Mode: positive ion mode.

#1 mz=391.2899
    peak_mz=105.0717 h=0.13 annotation=C8H9+
    peak_mz=107.0868 h=0.21 annotation=C8H11+
    peak_mz=109.1023 h=0.12 annotation=C8H13+
    peak_mz=119.0878 h=0.19
    peak_mz=121.1036 h=0.15
    peak_mz=133.1025 h=0.20 annotation=C10H13+
    peak_mz=145.1027 h=0.20 annotation=C11H13+
    peak_mz=147.1181 h=0.32 annotation=C11H15+
    peak_mz=149.1340 h=0.14 annotation=C11H17+
    peak_mz=159.1184 h=0.22 annotation=C12H15+
    peak_mz=161.1341 h=0.22 annotation=C12H17+
    peak_mz=175.1498 h=0.11 annotation=C13H19+
    peak_mz=187.1508 h=0.16 annotation=C14H19+
    peak_mz=199.1503 h=0.21 annotation=C15H19+ (C9H20O4 lost)
    peak_mz=201.1661 h=0.31 annotation=C15H21+ (C9H18O4 lost)
    peak_mz=211.1505 h=0.11 annotation=C16H19+ (C8H20O4 lost)
    peak_mz=213.1659 h=0.21 annotation=C16H21+ (C8H18O4 lost)
    peak_mz=215.1817 h=1.00 annotation=C16H23+ (C8H16O4 lost)
    peak_mz=216.1841 h=0.13
    peak_mz=225.1656 h=0.14
    peak_mz=261.1893 h=0.12
    peak_mz=309.2604 h=0.30 annotation=C23H33+ (CH6O4 lost)
    peak_mz=319.2441 h=0.14 annotation=C24H31+ (H8O4 lost)
    peak_mz=327.2726 h=0.65 annotation=C23H35O+ (CH2O2 + H2O lost)
    peak_mz=328.2749 h=0.15
    peak_mz=337.2560 h=0.17 annotation=C24H33O+ (3 H2O lost)
    peak_mz=355.2673 h=0.35 annotation=C24H35O2+ (2 H2O lost)
    peak_mz=373.2780 h=0.15 annotation=C24H37O3+ (H2O lost)
Result: Ion C24H39O4+, likely [M+H]+ of C24H38O4; structure open. Retention time: 7.4 min.
Candidates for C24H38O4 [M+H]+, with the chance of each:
  30% 3alpha,12beta-Dihydroxy-5beta-chol-9(11)-en-24-oic Acid, CC(CCC(=O)O)C1CCC2C3CCC4CC(O)CCC4(C)C3=CC(O)C12C
  8% 7beta-Hydroxy-12-oxo-5beta-cholan-24-oic Acid, CC(CCC(=O)O)C1CCC2C3C(O)CC4CCCCC4(C)C3CC(=O)C12C
  5% 3a,7k-chenodeoxy-cholic-acid, CC(CCC(=O)O)C1CCC2C3C(=O)CC4CC(O)CCC4(C)C3CCC12C
  4% CC(CC(O)C(=O)O)C1CCC2C3CCC4CCCCC4(C)C3CC(=O)C12C
  53% none of these

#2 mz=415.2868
    peak_mz=105.0699 h=0.33 annotation=C8H9+
    peak_mz=119.0869 h=0.56 annotation=C9H11+
    peak_mz=121.1030 h=0.41 annotation=C9H13+
    peak_mz=133.1016 h=0.37 annotation=C10H13+
    peak_mz=135.1194 h=0.39
    peak_mz=145.1017 h=0.30 annotation=C11H13+
    peak_mz=147.1178 h=0.58 annotation=C11H15+
    peak_mz=149.1360 h=0.28
    peak_mz=159.1185 h=0.57 annotation=C12H15+
    peak_mz=161.1347 h=1.00 annotation=C12H17+
    peak_mz=163.1502 h=0.42 annotation=C12H19+
    peak_mz=173.1322 h=0.39
    peak_mz=175.1480 h=0.51
    peak_mz=177.1343 h=0.34
    peak_mz=187.1488 h=0.27 annotation=C14H19+
    peak_mz=189.1655 h=0.26 annotation=C14H21+
    peak_mz=201.1680 h=0.28
    peak_mz=203.1767 h=0.28
    peak_mz=209.1470 h=0.28
    peak_mz=213.1638 h=0.37
    peak_mz=215.1828 h=0.45
    peak_mz=357.2794 h=0.94
    peak_mz=358.2855 h=0.62
    peak_mz=381.3207 h=0.40
    peak_mz=398.2818 h=0.28
    peak_mz=399.3286 h=0.28
    peak_mz=413.2721 h=0.85
    peak_mz=415.2858 h=0.79 annotation=C24H40NaO4+ (precursor)
Result: Ion C24H40NaO4+, likely [M+Na]+ of C24H40O4; structure open. Class: Steroids and steroid derivatives. This scan alone may not settle the call. Retention time: 7.7 min.
Candidates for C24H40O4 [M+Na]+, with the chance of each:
  5% CC(CCC(=O)O)C1CCC2C3CCC4CC(O)CCC4(C)C3C(O)CC12C
  4% 1beta,3alpha-Dihydroxy-5beta-cholan-24-oic Acid, CC(CCC(=O)O)C1CCC2C3CCC4CC(O)CC(O)C4(C)C3CCC12C
  4% CC(CCC(=O)O)C1CCC2C3CCC4CCC(O)C(O)C4(C)C3CCC12C
  4% 11beta,12beta-Dihydroxy-5beta-cholan-24-oic Acid, CC(CCC(=O)O)C1CCC2C3CCC4CCCCC4(C)C3C(O)C(O)C12C
  3% 3beta,4beta-Dihydroxy-5beta-cholan-24-oic acid, CC(CCC(=O)O)C1CCC2C3CCC4C(O)C(O)CCC4(C)C3CCC12C
  80% none of these

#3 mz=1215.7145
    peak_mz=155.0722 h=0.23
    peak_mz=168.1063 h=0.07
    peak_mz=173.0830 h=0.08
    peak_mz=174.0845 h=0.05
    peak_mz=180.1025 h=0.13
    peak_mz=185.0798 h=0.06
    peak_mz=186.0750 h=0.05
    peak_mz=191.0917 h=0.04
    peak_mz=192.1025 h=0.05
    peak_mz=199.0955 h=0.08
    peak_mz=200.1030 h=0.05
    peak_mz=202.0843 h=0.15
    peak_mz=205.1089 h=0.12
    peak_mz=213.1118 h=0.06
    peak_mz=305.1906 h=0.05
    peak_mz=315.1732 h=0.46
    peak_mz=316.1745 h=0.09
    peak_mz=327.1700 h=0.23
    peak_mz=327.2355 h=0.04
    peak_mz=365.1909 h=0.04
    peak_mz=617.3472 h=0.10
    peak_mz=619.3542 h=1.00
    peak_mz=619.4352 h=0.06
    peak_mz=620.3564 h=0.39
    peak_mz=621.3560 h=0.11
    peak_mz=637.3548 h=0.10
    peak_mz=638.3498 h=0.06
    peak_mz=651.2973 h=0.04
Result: Tentative composition C66H96N8NaO12+. This ion alone may not settle the call. Much of the strong signal is not assigned to this ion. Retention time: 7.5 min.

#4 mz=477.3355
    peak_mz=121.1009 h=0.04
    peak_mz=135.1196 h=0.04
    peak_mz=137.0568 h=0.03
    peak_mz=141.0669 h=1.00 annotation=C6H9N2O2+
    peak_mz=142.0697 h=0.09
    peak_mz=143.0830 h=0.03
    peak_mz=145.1011 h=0.03
    peak_mz=147.1183 h=0.04
    peak_mz=149.1006 h=0.07
    peak_mz=151.0763 h=0.04 annotation=C9H11O2+
    peak_mz=161.1338 h=0.03
    peak_mz=185.1358 h=0.03
    peak_mz=189.1311 h=0.04
    peak_mz=205.1231 h=0.04
    peak_mz=417.3145 h=0.15 annotation=C25H41N2O3+ (C2H4O2 lost)
    peak_mz=418.3218 h=0.05
    peak_mz=477.3378 h=0.53 annotation=C27H45N2O5+ (precursor)
Result: Tentative composition C27H45N2O5+. This scan alone may not settle the call. Retention time: 7.7 min.

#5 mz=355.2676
    peak_mz=105.0714 h=0.15 annotation=C8H9+
    peak_mz=107.0874 h=0.18 annotation=C8H11+
    peak_mz=109.1019 h=0.13 annotation=C8H13+
    peak_mz=119.0882 h=0.23
    peak_mz=121.1021 h=0.13 annotation=C9H13+
    peak_mz=133.1010 h=0.14 annotation=C10H13+
    peak_mz=135.1170 h=0.27 annotation=C10H15+
    peak_mz=143.0868 h=0.12 annotation=C11H11+
    peak_mz=145.1021 h=1.00 annotation=C11H13+
    peak_mz=146.1044 h=0.22
    peak_mz=147.1184 h=0.21 annotation=C11H15+
    peak_mz=149.1341 h=0.28 annotation=C11H17+
    peak_mz=159.1174 h=0.19 annotation=C12H15+ (C12H20O2 lost)
    peak_mz=161.1333 h=0.12 annotation=C12H17+ (C12H18O2 lost)
    peak_mz=163.1468 h=0.14 annotation=C12H19+ (C12H16O2 lost)
    peak_mz=173.1342 h=0.14 annotation=C13H17+ (C11H18O2 lost)
    peak_mz=185.1331 h=0.15 annotation=C14H17+ (C10H18O2 lost)
    peak_mz=187.1485 h=0.13 annotation=C14H19+ (C10H16O2 lost)
    peak_mz=199.1497 h=0.53 annotation=C15H19+ (C9H16O2 lost)
    peak_mz=201.1659 h=0.23 annotation=C15H21+ (C9H14O2 lost)
    peak_mz=203.1830 h=0.12
    peak_mz=213.1645 h=0.19 annotation=C16H21+ (C8H14O2 lost)
    peak_mz=215.1809 h=0.12 annotation=C16H23+ (C8H12O2 lost)
    peak_mz=227.1816 h=0.19 annotation=C17H23+ (C7H12O2 lost)
    peak_mz=247.1687 h=0.21 annotation=C16H23O2+ (C8H12 lost)
    peak_mz=309.2614 h=0.69 annotation=C23H33+ (CH2O2 lost)
    peak_mz=310.2669 h=0.21
    peak_mz=355.2676 h=0.31 annotation=C24H35O2+ (precursor)
Result: Composition C24H35O2+; not identified further. Class: Steroids and steroid derivatives. This scan alone may not settle the call. Retention time: 7.9 min.
Candidates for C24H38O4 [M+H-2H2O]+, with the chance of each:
  38% 12-Ketolithocholic acid, CC(CCC(=O)O)C1CCC2C3CCC4CC(O)CCC4(C)C3CC(=O)C12C
  7% 3alpha,7beta-Dihydroxy-5beta-chol-22-en-24-oic Acid, CC(C=CC(=O)O)C1CCC2C3C(O)CC4CC(O)CCC4(C)C3CCC12C
  4% 7beta-Hydroxy-12-oxo-5beta-cholan-24-oic Acid, CC(CCC(=O)O)C1CCC2C3C(O)CC4CCCCC4(C)C3CC(=O)C12C
  3% CC(CCC(=O)O)C1CCC2C3CC(=O)C4CC(O)CCC4(C)C3CCC12C
  48% none of these

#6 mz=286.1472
    peak_mz=115.0556 h=0.27 annotation=C9H7+ (C8H13NO3 lost)
    peak_mz=116.0590 h=0.04
    peak_mz=135.0456 h=0.30 annotation=C8H7O2+ (C9H13NO lost)
    peak_mz=143.0508 h=0.32 annotation=C10H7O+ (C7H13NO2 lost)
    peak_mz=144.0542 h=0.04
    peak_mz=151.1006 h=0.05
    peak_mz=159.0451 h=0.08 annotation=C10H7O2+ (C7H13NO lost)
    peak_mz=171.0455 h=0.23 annotation=C11H7O2+ (C6H13NO lost)
    peak_mz=172.0491 h=0.04
    peak_mz=173.0610 h=0.14 annotation=C11H9O2+ (C6H11NO lost)
    peak_mz=201.0566 h=1.00 annotation=C12H9O3+ (C5H11N lost)
    peak_mz=202.0599 h=0.17
    peak_mz=286.1467 h=0.14 annotation=C17H20NO3+ (precursor)
Result: Tentative composition C17H20NO3+. This scan alone may not settle the call. Retention time: 7.6 min.

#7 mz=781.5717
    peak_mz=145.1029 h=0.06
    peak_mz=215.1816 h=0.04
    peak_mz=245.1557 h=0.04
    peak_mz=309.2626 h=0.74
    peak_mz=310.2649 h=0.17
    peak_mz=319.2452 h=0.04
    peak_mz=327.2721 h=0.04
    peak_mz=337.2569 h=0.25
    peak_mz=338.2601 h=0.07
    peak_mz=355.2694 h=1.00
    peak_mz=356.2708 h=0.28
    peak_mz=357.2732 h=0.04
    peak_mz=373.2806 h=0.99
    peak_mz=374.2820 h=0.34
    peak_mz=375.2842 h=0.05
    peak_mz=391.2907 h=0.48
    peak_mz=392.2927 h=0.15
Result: Composition C48H77O8+; not identified further. Much of the strong signal is not assigned to this ion. Retention time: 7.9 min.

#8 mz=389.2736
    peak_mz=105.0711 h=0.17 annotation=C8H9+
    peak_mz=107.0867 h=0.16 annotation=C8H11+
    peak_mz=119.0870 h=0.17 annotation=C9H11+
    peak_mz=133.1022 h=0.18 annotation=C10H13+
    peak_mz=145.1025 h=0.74 annotation=C11H13+
    peak_mz=147.1185 h=1.00 annotation=C11H15+
    peak_mz=149.1336 h=0.16 annotation=C11H17+
    peak_mz=157.1028 h=0.17 annotation=C12H13+
    peak_mz=159.1184 h=0.24 annotation=C12H15+
    peak_mz=161.1338 h=0.26 annotation=C12H17+
    peak_mz=171.1186 h=0.13 annotation=C13H15+
    peak_mz=173.1331 h=0.13 annotation=C13H17+
    peak_mz=185.1340 h=0.18 annotation=C14H17+
    peak_mz=197.1343 h=0.18 annotation=C15H17+ (C9H20O4 lost)
    peak_mz=199.1495 h=0.47 annotation=C15H19+ (C9H18O4 lost)
    peak_mz=201.1658 h=0.15 annotation=C15H21+ (C9H16O4 lost)
    peak_mz=211.1497 h=0.26 annotation=C16H19+ (C8H18O4 lost)
    peak_mz=213.1655 h=0.37 annotation=C16H21+ (C8H16O4 lost)
    peak_mz=215.1814 h=0.21 annotation=C16H23+ (C8H14O4 lost)
    peak_mz=243.1397 h=0.15 annotation=C16H19O2+ (C8H18O2 lost)
    peak_mz=307.2447 h=0.29 annotation=C23H31+ (CH6O4 lost)
    peak_mz=309.2614 h=0.52 annotation=C23H33+ (CH4O4 lost)
    peak_mz=325.2562 h=1.00 annotation=C23H33O+ (CH2O2 + H2O lost)
    peak_mz=326.2586 h=0.21
    peak_mz=335.2390 h=0.20 annotation=C24H31O+ (3 H2O lost)
    peak_mz=353.2505 h=0.30 annotation=C24H33O2+ (2 H2O lost)
    peak_mz=355.2671 h=0.24
    peak_mz=371.2615 h=0.24 annotation=C24H35O3+ (H2O lost)
Result: [M+H]+ of C24H36O4; best candidate, uncertain: 3,12-Diketocholanic acid, CC(CCC(=O)O)C1CCC2C3CCC4CC(=O)CCC4(C)C3CC(=O)C12C. This scan alone may not settle the call. Retention time: 8.0 min.
Candidates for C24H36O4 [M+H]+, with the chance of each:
  56% 3,12-Diketocholanic acid, CC(CCC(=O)O)C1CCC2C3CCC4CC(=O)CCC4(C)C3CC(=O)C12C
  3% 7,12-Dioxo-5beta-cholan-24-oic acid, CC(CCC(=O)O)C1CCC2C3C(=O)CC4CCCCC4(C)C3CC(=O)C12C
  41% none of these

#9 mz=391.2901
    peak_mz=105.0718 h=0.13 annotation=C8H9+
    peak_mz=107.0870 h=0.21 annotation=C8H11+
    peak_mz=119.0867 h=0.14 annotation=C9H11+
    peak_mz=121.1025 h=0.14 annotation=C9H13+
    peak_mz=133.1028 h=0.22 annotation=C10H13+
    peak_mz=135.1181 h=0.11 annotation=C10H15+
    peak_mz=145.1023 h=0.22 annotation=C11H13+
    peak_mz=147.1185 h=0.31 annotation=C11H15+
    peak_mz=149.1335 h=0.10 annotation=C11H17+
    peak_mz=159.1182 h=0.24 annotation=C12H15+
    peak_mz=161.1337 h=0.24 annotation=C12H17+
    peak_mz=173.1348 h=0.10 annotation=C13H17+
    peak_mz=185.1335 h=0.10 annotation=C14H17+
    peak_mz=187.1502 h=0.13 annotation=C14H19+
    peak_mz=199.1500 h=0.19 annotation=C15H19+ (C9H20O4 lost)
    peak_mz=201.1658 h=0.25 annotation=C15H21+ (C9H18O4 lost)
    peak_mz=211.1499 h=0.11 annotation=C16H19+ (C8H20O4 lost)
    peak_mz=213.1662 h=0.19 annotation=C16H21+ (C8H18O4 lost)
    peak_mz=215.1822 h=1.00 annotation=C16H23+ (C8H16O4 lost)
    peak_mz=216.1850 h=0.15
    peak_mz=225.1662 h=0.12
    peak_mz=261.1884 h=0.17 annotation=C17H25O2+ (C7H14O2 lost)
    peak_mz=309.2613 h=0.34 annotation=C23H33+ (CH6O4 lost)
    peak_mz=327.2723 h=0.78 annotation=C23H35O+ (CH2O2 + H2O lost)
    peak_mz=328.2749 h=0.15
    peak_mz=337.2569 h=0.19 annotation=C24H33O+ (3 H2O lost)
    peak_mz=355.2670 h=0.38 annotation=C24H35O2+ (2 H2O lost)
    peak_mz=373.2787 h=0.17 annotation=C24H37O3+ (H2O lost)
Result: Ion C24H39O4+, likely [M+H]+ of C24H38O4; structure open. Retention time: 7.4 min.
Candidates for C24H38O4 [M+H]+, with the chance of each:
  30% 3alpha,12beta-Dihydroxy-5beta-chol-9(11)-en-24-oic Acid, CC(CCC(=O)O)C1CCC2C3CCC4CC(O)CCC4(C)C3=CC(O)C12C
  8% 7beta-Hydroxy-12-oxo-5beta-cholan-24-oic Acid, CC(CCC(=O)O)C1CCC2C3C(O)CC4CCCCC4(C)C3CC(=O)C12C
  5% 3a,7k-chenodeoxy-cholic-acid, CC(CCC(=O)O)C1CCC2C3C(=O)CC4CC(O)CCC4(C)C3CCC12C
  4% CC(CC(O)C(=O)O)C1CCC2C3CCC4CCCCC4(C)C3CC(=O)C12C
  53% none of these

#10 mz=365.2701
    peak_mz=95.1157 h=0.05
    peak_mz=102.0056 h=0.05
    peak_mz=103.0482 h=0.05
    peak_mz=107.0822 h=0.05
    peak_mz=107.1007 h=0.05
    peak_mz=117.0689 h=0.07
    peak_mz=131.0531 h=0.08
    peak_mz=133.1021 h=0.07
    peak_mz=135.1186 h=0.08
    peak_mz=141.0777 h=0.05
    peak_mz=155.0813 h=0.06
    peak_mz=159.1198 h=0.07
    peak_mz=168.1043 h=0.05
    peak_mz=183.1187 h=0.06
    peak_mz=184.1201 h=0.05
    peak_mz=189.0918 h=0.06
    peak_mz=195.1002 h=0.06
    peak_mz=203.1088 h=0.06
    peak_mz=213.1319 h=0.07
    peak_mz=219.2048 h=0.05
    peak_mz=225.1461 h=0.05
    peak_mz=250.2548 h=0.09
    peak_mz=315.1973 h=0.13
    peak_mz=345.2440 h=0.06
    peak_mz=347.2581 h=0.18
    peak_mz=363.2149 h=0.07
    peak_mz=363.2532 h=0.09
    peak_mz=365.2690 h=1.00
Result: Tentative composition C22H37O4+. This scan alone may not settle the call. Retention time: 7.6 min.

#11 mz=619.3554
    peak_mz=148.0751 h=0.14
    peak_mz=180.1041 h=0.11 annotation=C10H14NO2+
    peak_mz=202.0862 h=0.62
    peak_mz=203.0887 h=0.10
    peak_mz=315.1720 h=1.00
    peak_mz=316.1747 h=0.22
    peak_mz=327.1723 h=0.29
    peak_mz=328.1754 h=0.05
    peak_mz=619.3543 h=0.16 annotation=C33H48N4NaO6+ (precursor)
Result: [M+Na]+ of C33H48N4O6, probably Stercobilinogen, CCC1C(=O)NC(Cc2[nH]c(Cc3[nH]c(CC4NC(=O)C(C)C4CC)c(C)c3CCC(=O)O)c(CCC(=O)O)c2C)C1C. Retention time: 7.5 min.
Candidates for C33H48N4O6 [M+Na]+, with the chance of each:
  76% Stercobilinogen, CCC1C(=O)NC(Cc2[nH]c(Cc3[nH]c(CC4NC(=O)C(C)C4CC)c(C)c3CCC(=O)O)c(CCC(=O)O)c2C)C1C
  24% none of these

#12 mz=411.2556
    peak_mz=119.0838 h=0.01
    peak_mz=121.0641 h=0.01
    peak_mz=131.0879 h=0.01
    peak_mz=133.0999 h=0.01
    peak_mz=145.1028 h=0.01 annotation=C11H13+
    peak_mz=147.1186 h=0.01 annotation=C11H15+
    peak_mz=155.0699 h=0.01
    peak_mz=161.1310 h=0.01
    peak_mz=163.1145 h=0.01
    peak_mz=185.1311 h=0.01
    peak_mz=187.1514 h=0.01
    peak_mz=191.1455 h=0.01 annotation=C13H19O+
    peak_mz=197.1330 h=0.01 annotation=C15H17+
    peak_mz=214.1666 h=0.01
    peak_mz=216.1783 h=0.01
    peak_mz=253.1975 h=0.01 annotation=C19H25+ (C5H11NaO4 lost)
    peak_mz=293.2318 h=0.01
    peak_mz=303.1886 h=0.01
    peak_mz=309.2614 h=0.01 annotation=C23H33+ (CH3NaO4 lost)
    peak_mz=310.2648 h=0.02
    peak_mz=325.2579 h=0.01
    peak_mz=337.2540 h=0.01
    peak_mz=338.2575 h=0.01
    peak_mz=355.2693 h=0.01
    peak_mz=356.2711 h=0.02
    peak_mz=374.2790 h=0.01
    peak_mz=400.2570 h=0.01
    peak_mz=411.2546 h=1.00 annotation=C24H36NaO4+ (precursor)
Result: Tentative composition C24H36NaO4+. This ion alone may not settle the call. Retention time: 8.0 min.

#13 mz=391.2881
    peak_mz=105.0705 h=0.14 annotation=C8H9+
    peak_mz=119.0861 h=0.12 annotation=C9H11+
    peak_mz=131.0863 h=0.13 annotation=C10H11+
    peak_mz=133.1021 h=0.17 annotation=C10H13+
    peak_mz=145.1021 h=0.77 annotation=C11H13+
    peak_mz=147.1176 h=0.50 annotation=C11H15+
    peak_mz=149.1329 h=0.22 annotation=C11H17+
    peak_mz=157.1013 h=0.13 annotation=C12H13+
    peak_mz=159.1168 h=0.26 annotation=C12H15+
    peak_mz=161.1340 h=0.21 annotation=C12H17+
    peak_mz=185.1324 h=0.14 annotation=C14H17+
    peak_mz=187.1494 h=0.14 annotation=C14H19+
    peak_mz=199.1496 h=0.28 annotation=C15H19+ (C9H20O4 lost)
    peak_mz=201.1644 h=0.25 annotation=C15H21+ (C9H18O4 lost)
    peak_mz=211.1502 h=0.11 annotation=C16H19+ (C8H20O4 lost)
    peak_mz=213.1647 h=0.33 annotation=C16H21+ (C8H18O4 lost)
    peak_mz=215.1797 h=0.27 annotation=C16H23+ (C8H16O4 lost)
    peak_mz=227.1803 h=0.14 annotation=C17H23+ (C7H16O4 lost)
    peak_mz=245.1568 h=0.11 annotation=C16H21O2+ (C8H18O2 lost)
    peak_mz=309.2599 h=1.00 annotation=C23H33+ (CH6O4 lost)
    peak_mz=310.2632 h=0.24
    peak_mz=325.2546 h=0.35 annotation=C23H33O+ (CH6O3 lost)
    peak_mz=326.2563 h=0.12
    peak_mz=327.2682 h=0.11 annotation=C23H35O+ (CH2O2 + H2O lost)
    peak_mz=337.2546 h=0.25 annotation=C24H33O+ (3 H2O lost)
    peak_mz=355.2655 h=0.61 annotation=C24H35O2+ (2 H2O lost)
    peak_mz=356.2686 h=0.12
    peak_mz=373.2772 h=0.12 annotation=C24H37O3+ (H2O lost)
Result: [M+H]+ of C24H38O4; best candidate, uncertain: 12-Ketolithocholic acid, CC(CCC(=O)O)C1CCC2C3CCC4CC(O)CCC4(C)C3CC(=O)C12C. Retention time: 8.1 min.
Candidates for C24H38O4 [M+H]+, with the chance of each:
  55% 12-Ketolithocholic acid, CC(CCC(=O)O)C1CCC2C3CCC4CC(O)CCC4(C)C3CC(=O)C12C
  5% CC(CC(O)C(=O)O)C1CCC2C3CCC4CCCCC4(C)C3CC(=O)C12C
  4% 7beta-Hydroxy-12-oxo-5beta-cholan-24-oic Acid, CC(CCC(=O)O)C1CCC2C3C(O)CC4CCCCC4(C)C3CC(=O)C12C
  36% none of these

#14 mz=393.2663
    peak_mz=105.0712 h=0.13 annotation=C8H9+
    peak_mz=107.0877 h=0.19 annotation=C8H11+
    peak_mz=119.0868 h=0.12 annotation=C9H11+
    peak_mz=121.1028 h=0.16 annotation=C9H13+
    peak_mz=133.1023 h=0.16 annotation=C10H13+
    peak_mz=145.1030 h=0.21 annotation=C11H13+
    peak_mz=147.1181 h=0.34 annotation=C11H15+
    peak_mz=159.1189 h=0.24 annotation=C12H15+
    peak_mz=161.1346 h=0.19 annotation=C12H17+
    peak_mz=173.1353 h=0.12
    peak_mz=175.1501 h=0.12 annotation=C13H19+
    peak_mz=199.1508 h=0.20 annotation=C15H19+ (C8H18O5 lost)
    peak_mz=201.1657 h=0.36 annotation=C15H21+ (C8H16O5 lost)
    peak_mz=213.1658 h=0.19 annotation=C16H21+ (C7H16O5 lost)
    peak_mz=215.1815 h=1.00 annotation=C16H23+ (C7H14O5 lost)
    peak_mz=216.1849 h=0.22
    peak_mz=247.1701 h=0.16 annotation=C16H23O2+ (C7H14O3 lost)
    peak_mz=261.1868 h=0.16 annotation=C17H25O2+ (C6H12O3 lost)
    peak_mz=309.2604 h=0.35
    peak_mz=310.2638 h=0.15
    peak_mz=319.2468 h=0.16
    peak_mz=327.2726 h=0.75
    peak_mz=328.2758 h=0.24
    peak_mz=337.2567 h=0.19
    peak_mz=355.2667 h=0.48
    peak_mz=356.2715 h=0.13
    peak_mz=373.2780 h=0.24
    peak_mz=393.2661 h=0.42 annotation=C23H37O5+ (precursor)
Result: Tentative composition C23H37O5+. This scan alone may not settle the call. Retention time: 7.4 min.

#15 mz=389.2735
    peak_mz=105.0715 h=0.10 annotation=C8H9+
    peak_mz=119.0872 h=0.12 annotation=C9H11+
    peak_mz=133.1026 h=0.15 annotation=C10H13+
    peak_mz=145.1028 h=0.56 annotation=C11H13+
    peak_mz=147.1184 h=0.89 annotation=C11H15+
    peak_mz=157.1023 h=0.14 annotation=C12H13+
    peak_mz=159.1182 h=0.23 annotation=C12H15+
    peak_mz=161.1340 h=0.18 annotation=C12H17+
    peak_mz=165.1285 h=0.10 annotation=C11H17O+
    peak_mz=171.1176 h=0.09 annotation=C13H15+
    peak_mz=173.1340 h=0.10 annotation=C13H17+
    peak_mz=185.1341 h=0.12 annotation=C14H17+
    peak_mz=197.1342 h=0.16 annotation=C15H17+ (C9H20O4 lost)
    peak_mz=199.1499 h=0.29 annotation=C15H19+ (C9H18O4 lost)
    peak_mz=201.1655 h=0.10 annotation=C15H21+ (C9H16O4 lost)
    peak_mz=211.1497 h=0.16 annotation=C16H19+ (C8H18O4 lost)
    peak_mz=213.1656 h=0.28 annotation=C16H21+ (C8H16O4 lost)
    peak_mz=215.1804 h=0.11 annotation=C16H23+ (C8H14O4 lost)
    peak_mz=229.1605 h=0.10 annotation=C16H21O+ (C8H16O3 lost)
    peak_mz=243.1400 h=0.10 annotation=C16H19O2+ (C8H18O2 lost)
    peak_mz=307.2453 h=0.25 annotation=C23H31+ (CH6O4 lost)
    peak_mz=309.2607 h=0.25 annotation=C23H33+ (CH4O4 lost)
    peak_mz=325.2563 h=1.00 annotation=C23H33O+ (CH2O2 + H2O lost)
    peak_mz=326.2591 h=0.22
    peak_mz=335.2404 h=0.17 annotation=C24H31O+ (3 H2O lost)
    peak_mz=353.2513 h=0.27 annotation=C24H33O2+ (2 H2O lost)
    peak_mz=355.2657 h=0.15
    peak_mz=371.2625 h=0.19 annotation=C24H35O3+ (H2O lost)
Result: [M+H]+ of C24H36O4; best candidate, uncertain: 3,12-Diketocholanic acid, CC(CCC(=O)O)C1CCC2C3CCC4CC(=O)CCC4(C)C3CC(=O)C12C. Class: Steroids and steroid derivatives. This scan alone may not settle the call. Retention time: 8.0 min.
Candidates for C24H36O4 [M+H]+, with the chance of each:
  56% 3,12-Diketocholanic acid, CC(CCC(=O)O)C1CCC2C3CCC4CC(=O)CCC4(C)C3CC(=O)C12C
  3% 7,12-Dioxo-5beta-cholan-24-oic acid, CC(CCC(=O)O)C1CCC2C3C(=O)CC4CCCCC4(C)C3CC(=O)C12C
  41% none of these

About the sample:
Species: Homo sapiens
Instrument: maXis
Study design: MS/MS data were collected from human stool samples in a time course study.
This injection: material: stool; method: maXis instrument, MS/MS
Project: Human Stool Study from Human Stool
